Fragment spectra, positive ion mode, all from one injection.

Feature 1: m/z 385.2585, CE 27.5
181.122 -> 100 = C11H17O2+ | 351.253 -> 84 | 93.071 -> 33 = C7H9+ | 81.071 -> 33 = C6H9+ | 67.055 -> 25 = C5H7+ | 95.086 -> 23 = C7H11+ | 305.212 -> 23 = C19H29O3+ (loss of C2H8O3) | 121.102 -> 22 = C9H13+ | 79.055 -> 19 = C6H7+ | 91.055 -> 17 = C7H7+ | 109.065 -> 17 = C7H9O+ | 165.127 -> 17 = C11H17O+ | 95.050 -> 16 = C6H7O+ | 107.086 -> 15 = C8H11+ | 121.066 -> 15 = C8H9O+ | 71.086 -> 14 = C5H11+ | 55.055 -> 14 = C4H7+ | 111.044 -> 14 = C6H7O2+ | 69.071 -> 13 = C5H9+ | 149.096 -> 13 = C10H13O+ | 131.086 -> 13 = C10H11+ | 289.218 -> 13 = C19H29O2+ (loss of C2H8O4) | 105.070 -> 12 = C8H9+ | 109.101 -> 11 = C8H13+ | 123.044 -> 11 = C7H7O2+ | 293.210 -> 11 | 97.029 -> 11 = C5H5O2+ | 99.081 -> 10 = C6H11O+
C21H37O6+; most likely C21H36O6 as [M+H]+. No structure assigned.

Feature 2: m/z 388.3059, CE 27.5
107.050 -> 100 = C7H7O+ | 347.154 -> 89 | 56.966 -> 85 | 365.165 -> 55 | 329.141 -> 50 | 93.070 -> 42 = C7H9+ | 167.070 -> 41 = C9H11O3+ | 181.086 -> 38 = C10H13O3+ | 95.086 -> 35 = C7H11+ | 79.055 -> 33 = C6H7+ | 91.055 -> 32 = C7H7+ | 81.071 -> 31 = C6H9+ | 98.976 -> 31 | 105.070 -> 30 = C8H9+ | 67.055 -> 28 = C5H7+ | 85.029 -> 27 = C4H5O2+ | 121.102 -> 22 = C9H13+ | 81.034 -> 22 = C5H5O+ | 109.101 -> 21 = C8H13+ | 69.034 -> 21 = C4H5O+ | 173.130 -> 20 | 107.086 -> 20 = C8H11+ | 103.049 -> 19 | 55.055 -> 19 = C4H7+ | 83.086 -> 18 = C6H11+
Best ion formula, uncertain: C21H42NO5+.

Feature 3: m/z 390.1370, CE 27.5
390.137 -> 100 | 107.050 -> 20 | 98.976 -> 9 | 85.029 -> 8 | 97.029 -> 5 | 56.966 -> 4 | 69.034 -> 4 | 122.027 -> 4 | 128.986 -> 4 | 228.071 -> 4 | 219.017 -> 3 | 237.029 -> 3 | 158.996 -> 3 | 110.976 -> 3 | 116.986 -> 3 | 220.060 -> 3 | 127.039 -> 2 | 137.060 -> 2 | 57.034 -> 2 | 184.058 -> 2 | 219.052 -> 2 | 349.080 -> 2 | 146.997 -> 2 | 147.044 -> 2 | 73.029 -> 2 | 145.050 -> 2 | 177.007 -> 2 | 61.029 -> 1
Fragments with one fitting formula: 145.050 C6H9O4+, 127.039 C6H7O3+, 107.050 C7H7O+, 97.029 C5H5O2+, 85.029 C4H5O2+, 73.029 C3H5O2+, 69.034 C4H5O+, 61.029 C2H5O2+.

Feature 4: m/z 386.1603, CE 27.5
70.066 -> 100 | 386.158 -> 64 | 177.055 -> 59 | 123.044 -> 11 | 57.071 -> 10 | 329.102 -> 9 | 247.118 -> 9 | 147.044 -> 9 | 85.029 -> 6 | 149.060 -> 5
Formula candidates: C21H24NO6+ (94% of fragment height). Assuming C21H24NO6+: fragments: 329.102 C18H17O6+, 247.118 C11H19O6+, 177.055 C10H9O3+, 149.060 C9H9O2+, 147.044 C9H7O2+, 123.044 C7H7O2+, 85.029 C4H5O2+, 70.066 C4H8N+, 57.071 C4H9+.

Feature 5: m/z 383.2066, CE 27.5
221.154 -> 100 = C14H21O2+ | 119.086 -> 28 = C9H11+ | 91.055 -> 15 = C7H7+ | 105.070 -> 13 = C8H9+ | 81.071 -> 11 = C6H9+ | 133.101 -> 10 = C10H13+ | 93.070 -> 10 = C7H9+ | 69.034 -> 9 = C4H5O+ | 147.080 -> 9 = C10H11O+ | 203.143 -> 8 = C14H19O+ | 161.133 -> 7 = C12H17+ | 79.055 -> 7 = C6H7+ | 107.086 -> 6 = C8H11+ | 95.086 -> 5 = C7H11+ | 137.060 -> 5 = C8H9O2+ | 85.029 -> 5 = C4H5O2+ | 67.055 -> 5 = C5H7+ | 161.096 -> 4 = C11H13O+ | 137.096 -> 4 = C9H13O+ | 55.055 -> 4 = C4H7+
C20H31O7+; most likely C20H30O7 as [M+H]+. No structure assigned.
Candidates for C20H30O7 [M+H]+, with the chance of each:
CC1(C)CC2C3=CC(=O)CC3(C)C(OC3OC(CO)C(O)C(O)C3O)C2C1, p=26%
C=C(C)C1C=C2C(=CC(OC3OC(CO)C(O)C(O)C3O)C(O)C2C)CC1, p=14%
other, p=60%

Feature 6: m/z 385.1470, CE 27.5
385.147 -> 100 = C16H26NaO9+ (precursor) | 223.095 -> 1 = C10H16NaO4+ | 147.081 -> 1 = C10H11O+ | 70.951 -> 1 | 271.115 -> 1 = C11H20NaO6+ | 119.086 -> 1 = C9H11+ | 223.133 -> 1 = C13H19O3+
Best ion formula, uncertain: C16H26NaO9+.

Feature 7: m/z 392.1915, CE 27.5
235.133 -> 100 = C14H19O3+ | 253.144 -> 97 = C14H21O4+ | 217.122 -> 60 = C14H17O2+ | 121.065 -> 47 = C8H9O+ | 147.117 -> 37 = C11H15+ | 93.070 -> 35 = C7H9+ | 81.071 -> 27 = C6H9+ | 107.086 -> 22 = C8H11+ | 105.070 -> 21 = C8H9+ | 109.065 -> 20 = C7H9O+ | 95.086 -> 19 = C7H11+ | 199.112 -> 19 = C14H15O+ | 207.139 -> 18 = C13H19O2+ | 193.122 -> 18 = C12H17O2+ | 79.055 -> 18 = C6H7+ | 175.112 -> 18 = C12H15O+ | 189.128 -> 18 = C13H17O+ | 171.117 -> 15 = C13H15+ | 133.101 -> 14 = C10H13+ | 135.080 -> 13 = C9H11O+ | 157.101 -> 13 = C12H13+ | 119.086 -> 12 = C9H11+ | 91.055 -> 12 = C7H7+ | 97.065 -> 12 = C6H9O+ | 83.050 -> 10 = C5H7O+ | 111.081 -> 9 = C7H11O+ | 99.044 -> 9 = C5H7O2+ | 139.075 -> 9 = C8H11O2+
[M+NH4]+ of C17H26O9; a weak lead is CC(CC=CCC(C)C(CC(=O)O)OC(=O)CC(=O)O)C(O)CC(=O)O or something close to it. Likely class: Carboxylic acids and derivatives.
Candidates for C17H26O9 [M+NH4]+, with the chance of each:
CC(CC=CCC(C)C(CC(=O)O)OC(=O)CC(=O)O)C(O)CC(=O)O, p=62%
other, p=38%

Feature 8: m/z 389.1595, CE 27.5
181.050 -> 100 = C9H9O4+ | 389.160 -> 64 = C21H25O7+ (precursor) | 209.081 -> 58 = C11H13O4+ | 55.019 -> 37 = C3H3O+ | 177.055 -> 35 = C10H9O3+ | 137.060 -> 33 = C8H9O2+ | 167.070 -> 25 = C9H11O3+ | 131.049 -> 22 = C9H7O+ | 103.055 -> 15 = C8H7+ | 175.076 -> 15 = C11H11O2+ | 371.149 -> 14 = C21H23O6+ (loss of H2O) | 149.060 -> 13 = C9H9O2+ | 189.091 -> 10 = C12H13O2+ | 339.123 -> 9 = C20H19O5+ (loss of CH6O2) | 157.065 -> 9 = C11H9O+ | 129.070 -> 8 = C10H9+ | 163.075 -> 8 = C10H11O2+ | 277.086 -> 8 = C18H13O3+ | 65.039 -> 8 = C5H5+ | 107.050 -> 8 = C7H7O+ | 85.029 -> 7 = C4H5O2+ | 217.085 -> 6 | 123.045 -> 6 = C7H7O2+ | 153.055 -> 6 = C8H9O3+ | 145.065 -> 5 = C10H9O+ | 110.036 -> 5 | 171.066 -> 5 = C8H11O4+ | 249.092 -> 5
C21H25O7+; most likely C21H24O7 as [M+H]+. No structure assigned. Likely class: Furanoid lignans.
Candidates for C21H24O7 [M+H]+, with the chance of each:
Medioresil, COc1cc(C2OCC3C(c4cc(OC)c(O)c(OC)c4)OCC23)ccc1O, p=12%
COc1cc(CC2COCC2C(=O)c2cc(OC)c(O)c(OC)c2)ccc1O (in silico), p=11%
other, p=77%

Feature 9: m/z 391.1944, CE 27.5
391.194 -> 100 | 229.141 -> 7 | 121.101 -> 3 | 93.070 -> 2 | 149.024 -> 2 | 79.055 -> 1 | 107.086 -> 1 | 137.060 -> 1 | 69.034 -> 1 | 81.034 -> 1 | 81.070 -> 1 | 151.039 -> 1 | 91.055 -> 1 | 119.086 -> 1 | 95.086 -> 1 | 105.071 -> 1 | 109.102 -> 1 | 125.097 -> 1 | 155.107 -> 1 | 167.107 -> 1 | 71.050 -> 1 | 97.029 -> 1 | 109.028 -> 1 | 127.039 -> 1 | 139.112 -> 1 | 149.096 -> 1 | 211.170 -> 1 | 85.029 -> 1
Precursor loses C6H10O5 to 229.141. Fragments with one fitting formula: 155.107 C9H15O2+, 149.096 C10H13O+, 125.097 C8H13O+, 121.101 C9H13+, 119.086 C9H11+, 109.102 C8H13+, 107.086 C8H11+, 97.029 C5H5O2+, 95.086 C7H11+, 93.070 C7H9+, 91.055 C7H7+, 85.029 C4H5O2+, 81.070 C6H9+, 81.034 C5H5O+, 79.055 C6H7+, 71.050 C4H7O+, 69.034 C4H5O+.

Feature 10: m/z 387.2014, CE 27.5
205.122 -> 100 = C13H17O2+ | 165.091 -> 99 = C10H13O2+ | 207.138 -> 76 = C13H19O2+ | 163.112 -> 58 = C11H15O+ | 189.128 -> 45 = C13H17O+ | 137.096 -> 41 = C9H13O+ | 225.149 -> 41 = C13H21O3+ | 85.029 -> 32 = C4H5O2+ | 69.034 -> 31 = C4H5O+ | 95.086 -> 30 = C7H11+ | 119.086 -> 28 = C9H11+ | 93.071 -> 26 = C7H9+ | 107.086 -> 25 = C8H11+ | 149.096 -> 25 = C10H13O+ | 123.081 -> 24 = C8H11O+ | 81.034 -> 22 = C5H5O+ | 83.050 -> 21 = C5H7O+ | 145.101 -> 19 = C11H13+ | 105.070 -> 19 = C8H9+ | 109.029 -> 18 = C6H5O2+ | 387.200 -> 18 = C19H31O8+ (precursor) | 121.102 -> 17 = C9H13+ | 161.133 -> 17 = C12H17+ | 179.107 -> 16 = C11H15O2+ | 147.117 -> 15 = C11H15+ | 109.101 -> 13 = C8H13+ | 151.075 -> 12 = C9H11O2+ | 135.117 -> 11 = C10H15+
C19H31O8+; most likely C19H30O8 as [M+H]+. No structure assigned.

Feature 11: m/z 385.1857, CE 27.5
205.123 -> 100 = C13H17O2+ | 187.112 -> 75 = C13H15O+ | 163.112 -> 61 = C11H15O+ | 177.128 -> 52 = C12H17O+ | 159.117 -> 42 = C12H15+ | 385.185 -> 42 = C19H29O8+ (precursor) | 161.096 -> 25 = C11H13O+ | 85.029 -> 17 = C4H5O2+ | 133.101 -> 15 = C10H13+ | 135.081 -> 14 = C9H11O+ | 172.088 -> 14 = C12H12O+• | 105.070 -> 14 = C8H9+ | 144.094 -> 13 = C11H12+• | 149.096 -> 12 = C10H13O+ | 69.034 -> 12 = C4H5O+ | 107.086 -> 10 = C8H11+ | 124.040 -> 10 | 145.102 -> 10 = C11H13+ | 83.050 -> 9 = C5H7O+ | 119.086 -> 9 = C9H11+ | 131.085 -> 9 = C10H11+ | 93.070 -> 8 = C7H9+ | 135.117 -> 8 = C10H15+ | 121.101 -> 8 = C9H13+ | 121.065 -> 8 = C8H9O+ | 223.133 -> 7 = C13H19O3+ | 91.055 -> 7 = C7H7+ | 117.070 -> 7 = C9H9+
C19H29O8+; most likely C19H28O8 as [M+H]+. No structure assigned.

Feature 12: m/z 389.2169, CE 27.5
99.045 -> 100 = C5H7O2+ | 227.164 -> 86 = C13H23O3+ | 183.138 -> 32 = C11H19O2+ | 71.050 -> 25 = C4H7O+ | 107.086 -> 19 = C8H11+ | 85.029 -> 17 = C4H5O2+ | 131.049 -> 16 = C9H7O+ | 133.101 -> 12 = C10H13+ | 123.081 -> 12 = C8H11O+ | 209.154 -> 12 = C13H21O2+ | 123.117 -> 11 = C9H15+ | 103.055 -> 9 = C8H7+ | 85.066 -> 8 = C5H9O+ | 173.133 -> 7 = C13H17+ | 163.075 -> 7 = C10H11O2+ | 169.122 -> 7 = C10H17O2+ | 121.102 -> 6 = C9H13+ | 97.029 -> 6 = C5H5O2+ | 149.133 -> 6 = C11H17+ | 93.071 -> 5 = C7H9+ | 191.143 -> 5 = C13H19O+ | 113.096 -> 5 = C7H13O+ | 69.034 -> 5 = C4H5O+ | 105.070 -> 5 = C8H9+ | 109.102 -> 5 = C8H13+ | 125.096 -> 5 = C8H13O+ | 81.071 -> 5 = C6H9+ | 81.034 -> 5 = C5H5O+
C19H33O8+; most likely C19H32O8 as [M+H]+. No structure assigned.

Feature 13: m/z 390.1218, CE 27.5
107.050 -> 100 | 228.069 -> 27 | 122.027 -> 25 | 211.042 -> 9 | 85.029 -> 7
Precursor loses C6H10O5 to 228.069. Formula candidates: C16H24NO8S+ (100% of fragment height). Assuming C16H24NO8S+: assigned ions: 228.069 C10H14NO3S+, 211.042 C10H11O3S+, 107.050 C7H7O+, 85.029 C4H5O2+.

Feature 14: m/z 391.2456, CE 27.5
391.246 -> 100 = C21H36NaO5+ (precursor) | 149.024 -> 8 = C8H5O3+ | 56.966 -> 3 | 81.071 -> 3 = C6H9+ | 350.172 -> 3 | 285.101 -> 3 | 368.182 -> 3 | 267.091 -> 2 | 93.070 -> 2 = C7H9+ | 67.055 -> 2 = C5H7+ | 269.107 -> 2 | 95.086 -> 2 = C7H11+ | 79.055 -> 1 = C6H7+ | 69.071 -> 1 = C5H9+ | 105.070 -> 1 = C8H9+ | 270.110 -> 1 | 349.168 -> 1 | 85.029 -> 1 = C4H5O2+ | 121.102 -> 1 = C9H13+ | 57.071 -> 1 = C4H9+ | 91.055 -> 1 = C7H7+ | 55.055 -> 1 = C4H7+ | 71.086 -> 1 = C5H11+ | 98.976 -> 1 | 109.102 -> 1 = C8H13+ | 213.080 -> 1 | 61.029 -> 1 = C2H5O2+ | 147.117 -> 1 = C11H15+
Best ion formula, uncertain: C21H36NaO5+.

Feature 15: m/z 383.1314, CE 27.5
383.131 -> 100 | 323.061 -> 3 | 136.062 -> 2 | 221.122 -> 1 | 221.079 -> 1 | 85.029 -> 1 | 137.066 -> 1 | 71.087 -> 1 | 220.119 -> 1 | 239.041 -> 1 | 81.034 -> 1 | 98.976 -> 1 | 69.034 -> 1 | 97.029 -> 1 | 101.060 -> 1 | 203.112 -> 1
Precursor loses C6H10O5 to 221.079. Fragments with one fitting formula: 136.062 C5H6N5+, 101.060 C5H9O2+, 97.029 C5H5O2+, 85.029 C4H5O2+, 81.034 C5H5O+, 69.034 C4H5O+. Often a marker: 136.062 (protonated adenine); isomers are possible.

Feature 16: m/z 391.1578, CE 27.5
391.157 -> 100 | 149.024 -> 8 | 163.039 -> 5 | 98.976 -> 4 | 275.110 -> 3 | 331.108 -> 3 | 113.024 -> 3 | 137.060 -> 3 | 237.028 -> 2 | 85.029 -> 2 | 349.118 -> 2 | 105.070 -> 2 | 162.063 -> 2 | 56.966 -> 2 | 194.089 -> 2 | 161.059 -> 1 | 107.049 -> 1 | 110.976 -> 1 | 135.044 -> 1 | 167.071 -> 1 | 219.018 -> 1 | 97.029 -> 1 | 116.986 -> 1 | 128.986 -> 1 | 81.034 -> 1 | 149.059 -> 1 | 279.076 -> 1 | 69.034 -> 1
Fragments with one fitting formula: 113.024 C5H5O3+, 107.049 C7H7O+, 105.070 C8H9+, 97.029 C5H5O2+, 85.029 C4H5O2+, 81.034 C5H5O+, 69.034 C4H5O+.

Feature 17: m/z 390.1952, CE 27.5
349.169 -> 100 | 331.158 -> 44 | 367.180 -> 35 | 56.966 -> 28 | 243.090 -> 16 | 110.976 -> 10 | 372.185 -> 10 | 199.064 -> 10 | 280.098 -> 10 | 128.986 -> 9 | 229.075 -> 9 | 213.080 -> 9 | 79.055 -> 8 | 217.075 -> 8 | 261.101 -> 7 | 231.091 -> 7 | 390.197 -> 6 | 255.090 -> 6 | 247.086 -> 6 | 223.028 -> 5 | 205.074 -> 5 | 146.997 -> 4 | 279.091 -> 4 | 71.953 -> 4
Precursor loses H2O to 372.185. Fragments with one fitting formula: 79.055 C6H7+.

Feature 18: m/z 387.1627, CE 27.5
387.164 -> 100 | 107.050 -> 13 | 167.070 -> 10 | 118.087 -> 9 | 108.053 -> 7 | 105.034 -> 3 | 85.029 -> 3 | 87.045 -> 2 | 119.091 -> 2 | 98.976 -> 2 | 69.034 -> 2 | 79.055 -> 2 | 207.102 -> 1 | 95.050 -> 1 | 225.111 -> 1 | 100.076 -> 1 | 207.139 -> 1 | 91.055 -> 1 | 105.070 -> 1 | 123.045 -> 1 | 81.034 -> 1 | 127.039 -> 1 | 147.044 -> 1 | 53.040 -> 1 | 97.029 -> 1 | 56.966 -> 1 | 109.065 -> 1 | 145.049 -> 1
Precursor loses C6H10O5 to 225.111. Fragments with one fitting formula: 127.039 C6H7O3+, 123.045 C7H7O2+, 118.087 C5H12NO2+, 109.065 C7H9O+, 107.050 C7H7O+, 105.070 C8H9+, 100.076 C5H10NO+, 97.029 C5H5O2+, 95.050 C6H7O+, 91.055 C7H7+, 87.045 C4H7O2+, 85.029 C4H5O2+, 81.034 C5H5O+, 79.055 C6H7+, 69.034 C4H5O+.

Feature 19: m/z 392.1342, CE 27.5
146.060 -> 100 = C9H8NO+ | 174.055 -> 77 = C10H8NO2+ | 300.087 -> 51 = C16H14NO5+ (loss of C3H8O3) | 230.118 -> 15 = C14H16NO2+ | 128.050 -> 11 = C9H6N+ | 97.029 -> 11 = C5H5O2+ | 85.029 -> 7 = C4H5O2+ | 127.039 -> 7 = C6H7O3+ | 318.097 -> 6 = C16H16NO6+ (loss of C3H6O2) | 109.029 -> 5 = C6H5O2+ | 392.132 -> 4 = C19H22NO8+ (precursor)
C19H22NO8+; most likely C19H21NO8 as [M+H]+. No structure assigned.

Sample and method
Study organism: Salix chienii
MS platform: Q Exactive
Study: Reference metabolome of Salix chienii, several tissues, redundant spectra removed
